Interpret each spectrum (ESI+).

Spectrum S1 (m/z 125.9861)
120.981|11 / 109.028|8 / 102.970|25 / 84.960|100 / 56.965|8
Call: Likely calcium adduct ion: CaC3H4NO2+. (p = 0.65). RT 167 s.

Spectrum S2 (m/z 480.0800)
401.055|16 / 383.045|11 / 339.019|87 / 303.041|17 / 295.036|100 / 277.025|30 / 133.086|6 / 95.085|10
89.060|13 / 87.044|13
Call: Likely iron adduct ion: FeC16H26NO12+. A better scan would help confirm this. (p = 0.70). RT 169 s.

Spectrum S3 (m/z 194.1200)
194.118|100 "C11H16NO2+ (precursor)" / 135.044|50 "C8H7O2+" / 107.049|2 "C7H7O+" / 89.060|10 / 58.066|16 "C3H8N+"
Call: C11H16NO2+; most likely C11H15NO2 as [M+H]+. No structure assigned. (p = 0.82). RT 170 s.
Ranked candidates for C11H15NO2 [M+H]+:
Butyl 4-aminobenzoate, CCCCOC(=O)c1ccc(N)cc1 (20%)
pentyl pyridine-4-carboxylate, CCCCCOC(=O)c1ccncc1 (4%)
not listed (76%)

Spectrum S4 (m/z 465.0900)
465.092|100 "C17H15ClN10NaO3+ (precursor)" / 447.071|20 / 429.115|21 "C17H14N10NaO3+" / 339.051|14 / 285.039|46 / 163.039|18 / 136.062|93 "C5H6N5+" / 119.086|12 "C9H11+"
93.070|15 "C7H9+" / 81.070|15 "C6H9+"
Call: Ion formula probably C17H15ClN10NaO3+. (p = 0.61). RT 170 s.

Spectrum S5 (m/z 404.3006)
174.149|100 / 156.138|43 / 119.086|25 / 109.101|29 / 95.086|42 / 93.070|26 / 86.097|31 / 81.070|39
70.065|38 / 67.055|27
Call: Formula candidates: C21H42NO6+, score 0.76. Assuming C21H42NO6+: assigned ions: 174.149 C9H20NO2+, 156.138 C9H18NO+, 119.086 C9H11+, 109.101 C8H13+, 95.086 C7H11+, 93.070 C7H9+, 81.070 C6H9+, 67.055 C5H7+. RT 171 s.

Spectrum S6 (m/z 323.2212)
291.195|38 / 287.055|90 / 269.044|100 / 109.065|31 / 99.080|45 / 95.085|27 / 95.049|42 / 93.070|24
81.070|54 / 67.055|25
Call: Precursor loses CH4O to 291.195. Small ions: 109.065 C7H9O+, 95.085 C7H11+, 95.049 C6H7O+, 93.070 C7H9+, 81.070 C6H9+, 67.055 C5H7+. RT 171 s.

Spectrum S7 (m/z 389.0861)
357.060|8 "C18H13O8+" / 353.066|39 "C19H13O7+" / 339.050|55 "C18H11O7+" / 303.049|23 "C15H11O7+" / 286.042|7 / 285.039|100 "C15H9O6+" / 95.085|5 "C7H11+" / 89.060|9 "C4H9O2+"
81.070|5 "C6H9+" / 59.061|6
Call: [M+H]+ of C19H16O9; probably 9'-methylprotocetraric acid, COCc1c(O)c(C(=O)O)c(C)c2c1OC(=O)c1c(C)cc(O)c(C=O)c1O2 or a near isomer. (p = 0.74). RT 183 s.
Ranked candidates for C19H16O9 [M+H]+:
9'-methylprotocetraric acid, COCc1c(O)c(C(=O)O)c(C)c2c1OC(=O)c1c(C)cc(O)c(C=O)c1O2 (42%)
not listed (58%)

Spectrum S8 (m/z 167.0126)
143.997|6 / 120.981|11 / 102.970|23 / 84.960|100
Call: Reads as inorganic or metal-containing ion. (p = 0.80). RT 192 s.

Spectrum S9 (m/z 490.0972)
357.060|37 "C18H13O8+" / 340.053|8 / 339.050|89 "C18H11O7+" / 303.049|14 "C15H11O7+" / 286.042|7 / 285.039|100 "C15H9O6+"
Call: [M+NH4]+ of C22H16O12, probably Fumarprotocetraric Acid, Cc1cc(O)c(C=O)c2c1C(=O)Oc1c(COC(=O)C=CC(=O)O)c(O)c(C(=O)O)c(C)c1O2. Likely class: Depsides and depsidones. (p = 0.87). RT 203 s.
Ranked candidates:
Fumarprotocetraric Acid, Cc1cc(O)c(C=O)c2c1C(=O)Oc1c(COC(=O)C=CC(=O)O)c(O)c(C(=O)O)c(C)c1O2 as [M+NH4]+ (87%)
Cc1cc(O)c(C=O)c2c1C(=O)Oc1c(CO)c(O)c(C(=O)NC(CC(=O)O)C(=O)O)c(C)c1O2 as [M+H]+ (in silico) (3%)
not listed (10%)

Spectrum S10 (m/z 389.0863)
357.060|12 "C18H13O8+" / 340.054|5 / 339.050|69 "C18H11O7+" / 303.049|22 "C15H11O7+" / 286.042|6 / 285.039|100 "C15H9O6+" / 89.060|4 "C4H9O2+"
Call: [M+H]+ of C19H16O9; probably 9'-methylprotocetraric acid, COCc1c(O)c(C(=O)O)c(C)c2c1OC(=O)c1c(C)cc(O)c(C=O)c1O2 or a near isomer. (p = 0.76). RT 211 s.
Ranked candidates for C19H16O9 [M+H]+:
9'-methylprotocetraric acid, COCc1c(O)c(C(=O)O)c(C)c2c1OC(=O)c1c(C)cc(O)c(C=O)c1O2 (43%)
not listed (57%)

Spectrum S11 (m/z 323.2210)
305.210|35 "C19H29O3+" / 231.174|100 "C16H23O+" / 213.164|79 "C16H21+" / 189.164|74 "C14H21+" / 147.117|49 "C11H15+" / 133.101|46 "C10H13+" / 109.065|81 "C7H9O+" / 95.086|38 "C7H11+"
93.070|41 "C7H9+" / 81.070|94 "C6H9+"
Call: Ion formula probably C19H31O4+. (p = 0.78). RT 223 s.

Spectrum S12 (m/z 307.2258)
307.226|100 "C19H31O3+ (precursor)" / 275.200|66 "C18H27O2+" / 275.069|76 / 151.112|55 "C10H15O+" / 137.096|45 "C9H13O+" / 107.086|55 "C8H11+" / 95.085|64 "C7H11+" / 93.070|49 "C7H9+"
81.070|65 "C6H9+" / 67.055|53 "C5H7+"
Call: The ion is C19H31O3+. (p = 1.00). RT 225 s.
Ranked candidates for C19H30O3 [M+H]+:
CCC=CCC1C(=O)C=CC1CCCCCCCC(=O)OC (10%)
not listed (90%)

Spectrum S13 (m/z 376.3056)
277.215|33 "C18H29O2+" / 201.148|50 "C11H21O3+" / 173.117|100 "C9H17O3+" / 155.107|49 "C9H15O2+" / 125.096|39 "C8H13O+" / 109.101|60 "C8H13+" / 99.080|32 "C6H11O+" / 81.070|37 "C6H9+"
71.086|33 "C5H11+" / 67.055|38 "C5H7+"
Call: C20H42NO5+; most likely C20H38O5 as [M+NH4]+. No structure assigned. (p = 0.88). RT 226 s.

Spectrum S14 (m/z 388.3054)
307.226|100 "C19H31O3+" / 193.122|43 "C12H17O2+" / 151.112|42 "C10H15O+" / 133.086|50 / 109.101|54 "C8H13+" / 95.085|78 "C7H11+" / 93.070|59 "C7H9+" / 89.060|85
81.070|63 "C6H9+" / 67.055|42 "C5H7+"
Call: C21H42NO5+; most likely C21H38O5 as [M+NH4]+. No structure assigned. (p = 0.89). RT 229 s.

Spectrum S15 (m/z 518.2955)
233.190|100 "C16H25O+" / 215.180|73 "C16H23+" / 191.179|35 "C14H23+" / 149.132|25 "C11H17+" / 135.117|26 "C10H15+" / 131.086|25 "C10H11+" / 121.101|32 "C9H13+" / 107.085|25 "C8H11+"
93.070|29 "C7H9+" / 81.070|25 "C6H9+"
Call: Ion formula probably C25H44NO10+. A better scan would help confirm this. (p = 0.73). RT 232 s.

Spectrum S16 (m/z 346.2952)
279.231|100 "C18H31O2+" / 261.221|31 "C18H29O+" / 147.117|39 "C11H15+" / 109.101|47 "C8H13+" / 99.080|88 "C6H11O+" / 97.101|27 "C7H13+" / 95.086|83 "C7H11+" / 81.070|74 "C6H9+"
71.086|67 "C5H11+" / 67.055|46 "C5H7+"
Call: A weak lead: FA 19:1;O2, C19H36O4, [M+NH4]+. (p = 0.68). RT 245 s.

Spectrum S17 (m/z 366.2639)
349.310|51 / 289.179|57 "C18H25O3+" / 265.141|74 / 121.101|37 "C9H13+" / 109.101|45 "C8H13+" / 95.086|100 "C7H11+" / 93.070|41 "C7H9+" / 81.070|83 "C6H9+"
67.055|48 "C5H7+" / 57.070|38 "C4H9+"
Call: C21H36NO4+; most likely C21H32O4 as [M+NH4]+. No structure assigned. (p = 0.77). RT 249 s.

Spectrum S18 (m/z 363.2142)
363.214|100 "C19H32NaO5+ (precursor)" / 238.112|2 / 237.110|40 "C11H18NaO4+" / 235.131|18 "C12H20NaO3+" / 95.086|3 "C7H11+" / 93.070|2 "C7H9+" / 81.070|3 "C6H9+" / 67.054|2 "C5H7+"
Call: C19H32NaO5+; most likely C19H32O5 as [M+Na]+. No structure assigned. (p = 0.83). RT 251 s.

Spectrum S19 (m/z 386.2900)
350.238|45 / 349.235|100 / 139.112|14 "C9H15O+" / 121.101|18 "C9H13+" / 109.101|15 "C8H13+" / 107.086|13 "C8H11+" / 95.086|22 "C7H11+" / 93.070|16 "C7H9+"
81.070|26 "C6H9+" / 67.055|13 "C5H7+"
Call: Ion formula probably C21H40NO5+. A better scan would help confirm this. (p = 0.83). RT 252 s.
Ranked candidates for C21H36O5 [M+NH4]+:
Carboprost, CCCCCC(C)(O)C=CC1C(O)CC(O)C1CC=CCCCC(=O)O (19%)
not listed (81%)

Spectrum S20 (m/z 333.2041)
333.204|100 "C20H29O4+ (precursor)" / 315.196|25 "C20H27O3+" / 121.101|15 "C9H13+" / 93.070|25 "C7H9+" / 91.054|21 "C7H7+" / 83.086|14 "C6H11+" / 81.070|16 "C6H9+" / 79.054|22 "C6H7+"
69.070|27 "C5H9+" / 67.055|17 "C5H7+"
Call: C20H29O4+; most likely C20H28O4 as [M+H]+. No structure assigned. (p = 0.72). RT 253 s.

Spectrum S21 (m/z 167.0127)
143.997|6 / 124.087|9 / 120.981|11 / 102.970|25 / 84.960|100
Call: Reads as inorganic or metal-containing ion. (p = 0.80). RT 254 s.

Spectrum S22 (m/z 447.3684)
121.101|52 "C9H13+" / 109.101|78 "C8H13+" / 107.086|40 "C8H11+" / 97.101|42 "C7H13+" / 95.085|100 "C7H11+" / 83.086|47 "C6H11+" / 81.070|84 "C6H9+" / 69.070|40 "C5H9+"
67.055|61 "C5H7+" / 57.070|56 "C4H9+"
Call: Ion formula probably C25H51O6+. (p = 0.56). RT 256 s.

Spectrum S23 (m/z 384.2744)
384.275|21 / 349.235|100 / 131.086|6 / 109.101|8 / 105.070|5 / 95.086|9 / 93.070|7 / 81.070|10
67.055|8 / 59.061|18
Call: Ion formula probably C21H38NO5+. RT 257 s.

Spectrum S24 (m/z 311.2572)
279.231|79 "C18H31O2+" / 147.117|50 "C11H15+" / 125.096|39 "C8H13O+" / 109.101|41 "C8H13+" / 99.080|91 "C6H11O+" / 97.101|39 "C7H13+" / 95.086|65 "C7H11+" / 81.070|72 "C6H9+"
71.086|100 "C5H11+" / 67.055|45 "C5H7+"
Call: A weak lead: FA 18:2;O methyl ester, C19H34O3, [M+H]+. (p = 0.66). RT 260 s.

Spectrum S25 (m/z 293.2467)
293.247|27 "C19H33O2+ (precursor)" / 275.200|28 / 151.112|43 "C10H15O+" / 123.080|42 "C8H11O+" / 109.101|46 "C8H13+" / 107.086|29 "C8H11+" / 95.085|100 "C7H11+" / 93.070|28 "C7H9+"
81.070|100 "C6H9+" / 67.055|64 "C5H7+"
Call: A weak lead: FA 18:3 methyl ester, C19H32O2, [M+H]+. (p = 0.58). RT 261 s.

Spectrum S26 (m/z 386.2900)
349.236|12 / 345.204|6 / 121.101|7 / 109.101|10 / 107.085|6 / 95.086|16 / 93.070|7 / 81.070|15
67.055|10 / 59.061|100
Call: The ion is C21H40NO5+. A better scan would help confirm this. Some main peaks are unassigned, so the spectrum may be mixed. RT 271 s.

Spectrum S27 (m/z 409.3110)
391.300|45 "C28H39O+" / 349.235|65 / 267.175|33 "C19H23O+" / 109.101|34 "C8H13+" / 107.086|38 "C8H11+" / 95.086|40 "C7H11+" / 83.086|61 "C6H11+" / 82.945|45
81.070|57 "C6H9+" / 69.070|100 "C5H9+"
Call: Ion formula probably C28H41O2+. Another ion of the same compound would help confirm this. (p = 0.59). RT 271 s.

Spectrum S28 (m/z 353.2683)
261.221|100 "C18H29O+" / 243.210|52 "C18H27+" / 135.117|36 "C10H15+" / 121.101|48 "C9H13+" / 109.101|39 "C8H13+" / 107.085|44 "C8H11+" / 95.085|76 "C7H11+" / 93.070|52 "C7H9+"
81.070|79 "C6H9+" / 67.054|49 "C5H7+"
Call: A weak lead: MG 18:3, C21H36O4, [M+H]+. (p = 0.57). RT 281 s.

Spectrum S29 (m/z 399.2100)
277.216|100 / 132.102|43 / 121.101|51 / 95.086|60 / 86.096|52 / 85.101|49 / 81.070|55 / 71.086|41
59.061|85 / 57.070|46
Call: Small ions: 121.101 C9H13+, 95.086 C7H11+, 86.096 C5H12N+, 85.101 C6H13+, 81.070 C6H9+, 71.086 C5H11+, 59.061 C2H7N2+, 57.070 C4H9+. Commonly read as 86.096 (leucine or isoleucine immonium), though other structures fit. Formula candidates: C23H31N2O2S+, score 0.09; C19H31N2O7+, score 0.08. RT 287 s.

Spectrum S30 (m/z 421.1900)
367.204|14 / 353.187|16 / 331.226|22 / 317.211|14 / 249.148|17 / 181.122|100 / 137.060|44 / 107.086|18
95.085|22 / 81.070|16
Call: Small ions: 107.086 C8H11+, 95.085 C7H11+, 81.070 C6H9+. Formula candidates: C20H29N4O4S+, score 0.13. RT 291 s.

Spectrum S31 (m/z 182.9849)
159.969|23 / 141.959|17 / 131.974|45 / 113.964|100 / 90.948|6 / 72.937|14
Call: Reads as inorganic or metal-containing ion. (p = 0.80). RT 291 s.

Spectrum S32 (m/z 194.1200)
194.117|100 "C11H16NO2+ (precursor)" / 136.047|2 / 135.044|49 "C8H7O2+" / 107.049|2 "C7H7O+" / 89.060|7 / 58.066|15 "C3H8N+"
Call: C11H16NO2+; most likely C11H15NO2 as [M+H]+. No structure assigned. (p = 0.82). RT 292 s.
Ranked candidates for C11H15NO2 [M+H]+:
Butyl 4-aminobenzoate, CCCCOC(=O)c1ccc(N)cc1 (20%)
pentyl pyridine-4-carboxylate, CCCCCOC(=O)c1ccncc1 (4%)
not listed (76%)

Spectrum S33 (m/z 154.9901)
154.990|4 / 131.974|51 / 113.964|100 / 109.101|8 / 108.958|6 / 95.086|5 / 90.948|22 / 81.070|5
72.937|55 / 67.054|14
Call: Reads as inorganic or metal-containing ion. (p = 0.80). RT 293 s.

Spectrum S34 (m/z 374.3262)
339.289|40 "C21H39O3+" / 279.231|100 "C18H31O2+" / 261.221|35 "C18H29O+" / 147.117|34 "C11H15+" / 109.101|46 "C8H13+" / 99.080|89 "C6H11O+" / 95.086|82 "C7H11+" / 81.070|85 "C6H9+"
71.086|86 "C5H11+" / 67.055|49 "C5H7+"
Call: C21H44NO4+; most likely C21H40O4 as [M+NH4]+. No structure assigned. (p = 0.88). RT 294 s.

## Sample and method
Source given for the study: environmental samples
Acquired on: Q Exactive
Preparation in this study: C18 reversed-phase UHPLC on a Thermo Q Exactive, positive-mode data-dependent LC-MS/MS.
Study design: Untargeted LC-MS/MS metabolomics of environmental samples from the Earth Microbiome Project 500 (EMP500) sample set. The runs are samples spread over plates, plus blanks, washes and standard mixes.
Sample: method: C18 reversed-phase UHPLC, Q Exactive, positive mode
Title: EMP 500 Metabolomics
Tags: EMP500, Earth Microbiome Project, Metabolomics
